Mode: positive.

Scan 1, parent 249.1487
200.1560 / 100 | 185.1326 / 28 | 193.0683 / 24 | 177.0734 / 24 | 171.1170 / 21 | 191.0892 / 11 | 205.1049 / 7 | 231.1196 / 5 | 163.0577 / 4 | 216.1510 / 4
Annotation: Ion C15H21O3+, likely [M+H]+ of C15H20O3; structure open. Retention 473 s.

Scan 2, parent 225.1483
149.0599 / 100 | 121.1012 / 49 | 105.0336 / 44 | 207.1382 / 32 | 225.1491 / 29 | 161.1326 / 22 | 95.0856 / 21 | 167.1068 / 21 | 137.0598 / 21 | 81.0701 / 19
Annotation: Ion C13H21O3+, likely [M+H]+ of C13H20O3; structure open. Retention 475 s.
Peaks:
81.0701 C6H9+
95.0856 C7H11+
105.0336 C7H5O+
121.1012 C9H13+
137.0598 C8H9O2+ (loss of C5H12O)
161.1326 C12H17+ (loss of CH2O2 + H2O)
167.1068 C10H15O2+ (loss of C3H6O)
207.1382 C13H19O2+ (loss of H2O)
225.1491 precursor

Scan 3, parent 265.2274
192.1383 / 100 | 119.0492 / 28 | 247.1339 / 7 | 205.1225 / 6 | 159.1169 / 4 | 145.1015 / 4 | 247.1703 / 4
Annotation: Tentative composition C16H29N2O+. The call may need more than this one scan. Retention 475 s.
Peaks:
119.0492 C8H7O+
145.1015 C11H13+
192.1383 C12H18NO+ (loss of C4H11N)

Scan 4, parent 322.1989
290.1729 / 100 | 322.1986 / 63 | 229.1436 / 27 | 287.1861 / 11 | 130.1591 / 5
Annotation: Tentative composition C16H29NNaO4+. Retention 476 s.
Peaks:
130.1591 C8H20N+
229.1436 C12H21O4+ (loss of C4H8NNa)
290.1729 C15H25NNaO3+ (loss of CH4O)
322.1986 precursor

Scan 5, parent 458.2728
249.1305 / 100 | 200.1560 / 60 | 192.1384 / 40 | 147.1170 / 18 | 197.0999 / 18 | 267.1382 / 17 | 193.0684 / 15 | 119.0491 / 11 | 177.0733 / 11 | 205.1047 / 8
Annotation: Tentative composition C27H40NO3S+. Retention 477 s.
Peaks:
119.0491 C8H7O+
147.1170 C11H15+
177.0733 C11H13S+
192.1384 C12H18NO+
193.0684 C11H13OS+
197.0999 C11H17OS+
200.1560 C15H20+•
205.1047 C13H17S+
249.1305 C15H21OS+
267.1382 C18H19O2+

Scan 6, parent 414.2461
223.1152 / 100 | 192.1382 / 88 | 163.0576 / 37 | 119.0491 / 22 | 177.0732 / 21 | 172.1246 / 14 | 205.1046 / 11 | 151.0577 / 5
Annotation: Candidate ion formulas, none certain: C25H36NO2S+ (100% of fragment height). The first would be C25H35NO2S as [M+H]+. Under C25H36NO2S+: fragments: 223.1152 C13H19OS+, 205.1046 C13H17S+, 192.1382 C12H18NO+, 177.0732 C11H13S+, 163.0576 C10H11S+, 151.0577 C9H11S+, 119.0491 C8H7O+. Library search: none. Retention 478 s.

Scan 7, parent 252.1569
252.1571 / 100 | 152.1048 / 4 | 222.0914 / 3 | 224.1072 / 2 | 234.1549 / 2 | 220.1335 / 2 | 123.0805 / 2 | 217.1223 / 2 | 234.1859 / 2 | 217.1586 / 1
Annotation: Tentative composition C12H23NNaO3+. A better scan would help confirm this. Retention 479 s.

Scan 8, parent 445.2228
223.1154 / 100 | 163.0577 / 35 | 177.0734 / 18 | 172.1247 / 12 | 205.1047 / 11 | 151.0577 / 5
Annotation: Tentative composition C26H37O2S2+. Retention 481 s.
Peaks:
151.0577 C9H11S+
163.0577 C10H11S+
172.1247 C13H16+•
177.0734 C11H13S+
205.1047 C13H17S+
223.1154 C13H19OS+

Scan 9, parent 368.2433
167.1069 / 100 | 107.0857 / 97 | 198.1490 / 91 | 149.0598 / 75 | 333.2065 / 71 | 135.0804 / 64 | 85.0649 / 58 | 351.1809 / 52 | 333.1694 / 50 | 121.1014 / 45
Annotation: Tentative composition C20H34NO5+. Retention 483 s.
Peaks:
85.0649 C5H9O+
107.0857 C8H11+
121.1014 C9H13+
135.0804 C9H11O+
149.0598 C9H9O2+
167.1069 C10H15O2+
198.1490 C11H20NO2+
333.2065 C20H29O4+ (loss of H2O + NH3)

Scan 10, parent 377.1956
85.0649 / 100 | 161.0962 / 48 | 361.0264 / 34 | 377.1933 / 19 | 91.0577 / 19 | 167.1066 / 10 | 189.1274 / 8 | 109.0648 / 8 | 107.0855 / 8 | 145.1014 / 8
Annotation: Ion C21H29O6+, likely [M+H]+ of C21H28O6; structure open. Retention 484 s.
Peaks:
85.0649 C5H9O+
107.0855 C8H11+
109.0648 C7H9O+
145.1014 C11H13+
161.0962 C11H13O+
167.1066 C10H15O2+
189.1274 C13H17O+
377.1933 precursor

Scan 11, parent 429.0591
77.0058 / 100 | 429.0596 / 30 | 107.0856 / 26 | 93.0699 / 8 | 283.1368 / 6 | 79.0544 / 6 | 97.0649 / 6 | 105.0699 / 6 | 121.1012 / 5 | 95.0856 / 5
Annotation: Small ions: 121.1012 C9H13+, 107.0856 C8H11+, 105.0699 C8H9+, 97.0649 C6H9O+, 95.0856 C7H11+, 93.0699 C7H9+, 79.0544 C6H7+. Candidate ion formulas, none certain: C16H22BrN4O3S+ (95% of fragment height). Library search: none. Retention 484 s.

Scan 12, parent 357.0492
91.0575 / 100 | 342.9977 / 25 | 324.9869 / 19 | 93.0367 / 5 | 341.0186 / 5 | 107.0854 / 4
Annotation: Candidate ion formulas, none certain: C15H18ClN2O2S2+ (74% of fragment height). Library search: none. Retention 486 s.

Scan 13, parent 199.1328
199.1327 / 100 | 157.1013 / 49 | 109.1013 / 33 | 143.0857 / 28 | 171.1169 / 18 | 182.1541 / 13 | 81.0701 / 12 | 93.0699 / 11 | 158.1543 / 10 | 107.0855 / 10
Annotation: Ion C11H19O3+, likely [M+H]+ of C11H18O3; structure open. Retention 487 s.
Peaks:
81.0701 C6H9+
93.0699 C7H9+
107.0855 C8H11+ (loss of C3H8O3)
109.1013 C8H13+ (loss of C3H6O3)
199.1327 precursor

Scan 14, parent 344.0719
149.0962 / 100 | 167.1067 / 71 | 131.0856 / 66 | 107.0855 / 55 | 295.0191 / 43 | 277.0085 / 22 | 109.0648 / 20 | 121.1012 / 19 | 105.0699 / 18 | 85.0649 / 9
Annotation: Small ions: 131.0856 C10H11+, 121.1012 C9H13+, 109.0648 C7H9O+, 107.0855 C8H11+, 105.0699 C8H9+, 85.0649 C5H9O+. Candidate ion formulas, none certain: C15H19ClNO4S+ (100% of fragment height). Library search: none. Retention 489 s.

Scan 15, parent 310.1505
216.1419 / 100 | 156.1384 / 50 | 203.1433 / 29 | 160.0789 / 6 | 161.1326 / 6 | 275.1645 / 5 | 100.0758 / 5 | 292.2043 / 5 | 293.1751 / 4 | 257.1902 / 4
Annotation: Formula: undetermined. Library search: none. Retention 491 s.

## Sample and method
Source given for the study: environmental samples
Acquired on: Q Exactive
Study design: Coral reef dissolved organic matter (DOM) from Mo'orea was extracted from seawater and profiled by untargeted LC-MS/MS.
Setting: coral reef, Mo'orea
Method: Q Exactive LC-MS/MS, PPL extract
Material: seawater DOM (PPL extract)
Title: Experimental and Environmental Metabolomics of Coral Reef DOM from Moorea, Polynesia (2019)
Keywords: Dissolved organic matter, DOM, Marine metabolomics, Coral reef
